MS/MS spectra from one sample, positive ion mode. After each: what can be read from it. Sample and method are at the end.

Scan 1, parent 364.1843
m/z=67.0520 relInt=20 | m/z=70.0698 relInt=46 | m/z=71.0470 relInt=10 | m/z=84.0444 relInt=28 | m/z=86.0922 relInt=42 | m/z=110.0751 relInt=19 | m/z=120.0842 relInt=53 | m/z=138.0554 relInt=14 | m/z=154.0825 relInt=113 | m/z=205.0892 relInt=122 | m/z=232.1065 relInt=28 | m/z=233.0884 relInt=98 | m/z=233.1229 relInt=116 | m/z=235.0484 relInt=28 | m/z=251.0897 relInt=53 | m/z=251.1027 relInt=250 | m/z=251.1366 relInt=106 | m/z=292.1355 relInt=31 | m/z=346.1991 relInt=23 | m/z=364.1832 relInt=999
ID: C16H27N3NaO5+; most likely C16H27N3O5 as [M+Na]+. No structure assigned. Another ion of the same compound would help confirm this. Elutes at 11.1 min.
Fragment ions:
84.0444: C4H6NO+
138.0554: C7H8NO2+
154.0825: C3H12N3O4+
232.1065: C10H15N3NaO2+ (loss of C6H12O3)
251.0897: C11H16NaO5+ (loss of C5H11N3)
251.1366: C11H20N2NaO3+ (loss of C5H7NO2)
364.1832: C16H27N3NaO5+ (precursor)

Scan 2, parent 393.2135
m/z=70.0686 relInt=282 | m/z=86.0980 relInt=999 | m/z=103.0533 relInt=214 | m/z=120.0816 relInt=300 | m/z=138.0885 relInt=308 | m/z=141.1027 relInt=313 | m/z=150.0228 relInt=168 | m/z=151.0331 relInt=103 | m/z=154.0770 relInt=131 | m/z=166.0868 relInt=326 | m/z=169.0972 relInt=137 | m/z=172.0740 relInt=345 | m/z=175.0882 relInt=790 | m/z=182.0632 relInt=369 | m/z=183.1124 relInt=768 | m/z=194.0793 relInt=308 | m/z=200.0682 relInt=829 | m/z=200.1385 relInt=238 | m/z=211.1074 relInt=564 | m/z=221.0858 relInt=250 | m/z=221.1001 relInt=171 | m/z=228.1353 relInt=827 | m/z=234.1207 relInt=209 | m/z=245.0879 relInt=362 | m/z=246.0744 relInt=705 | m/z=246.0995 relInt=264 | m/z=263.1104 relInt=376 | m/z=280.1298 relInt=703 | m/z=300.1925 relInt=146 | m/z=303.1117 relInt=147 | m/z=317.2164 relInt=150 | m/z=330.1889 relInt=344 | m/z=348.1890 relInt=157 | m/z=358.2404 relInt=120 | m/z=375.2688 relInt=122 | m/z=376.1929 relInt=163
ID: Ion formula C19H29N4O5+; adduct and structure open. Elutes at 11.1 min.
Fragment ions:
120.0816: C8H10N+
138.0885: C3H12N3O3+
141.1027: C7H13N2O+
154.0770: C12H10+•
166.0868: C9H12NO2+
169.0972: C8H13N2O2+
175.0882: C10H11N2O+
183.1124: C9H15N2O2+
194.0793: C8H10N4O2+•
200.1385: C9H18N3O2+ (loss of C10H11NO3)
211.1074: C10H15N2O3+ (loss of C9H14N2O2)
228.1353: C10H18N3O3+ (loss of C9H11NO2)
245.0879: C8H13N4O5+ (loss of C11H16)
246.0744: C11H10N4O3+•
246.0995: C13H14N2O3+•
280.1298: C13H18N3O4+ (loss of C6H11NO)
300.1925: C14H26N3O4+ (loss of C5H3NO)
303.1117: C16H17NO5+•
330.1889: C14H26N4O5+•

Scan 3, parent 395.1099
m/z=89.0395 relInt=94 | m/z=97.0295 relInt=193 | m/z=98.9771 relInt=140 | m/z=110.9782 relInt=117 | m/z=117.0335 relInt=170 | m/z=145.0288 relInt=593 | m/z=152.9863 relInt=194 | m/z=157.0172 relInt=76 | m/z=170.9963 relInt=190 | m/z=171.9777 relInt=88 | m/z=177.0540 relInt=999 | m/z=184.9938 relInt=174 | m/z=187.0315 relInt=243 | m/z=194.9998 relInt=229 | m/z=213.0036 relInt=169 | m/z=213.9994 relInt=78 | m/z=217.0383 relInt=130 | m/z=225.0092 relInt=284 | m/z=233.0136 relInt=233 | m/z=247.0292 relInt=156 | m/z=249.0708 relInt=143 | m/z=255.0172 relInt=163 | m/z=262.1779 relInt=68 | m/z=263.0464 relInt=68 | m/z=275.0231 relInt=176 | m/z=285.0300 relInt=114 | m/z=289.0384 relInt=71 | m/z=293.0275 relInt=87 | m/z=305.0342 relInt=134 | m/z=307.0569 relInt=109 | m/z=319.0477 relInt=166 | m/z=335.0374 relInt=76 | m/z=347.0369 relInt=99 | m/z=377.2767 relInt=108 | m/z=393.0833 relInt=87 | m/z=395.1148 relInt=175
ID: Fragments with one fitting formula: 97.0295 C5H5O2+, 89.0395 C7H5+. Elutes at 11.1 min.

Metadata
Source given for the study: vinegar
Mass spectrometer: Agilent 5977B,  TripleTOF5600
Material: commercial vinegar
Data set: Comprehensive Metabolomic Comparison of Five Cereal Vinegars Using Non-Targeted and Chemical Isotope Labeling LC-MS Analysis
Accession: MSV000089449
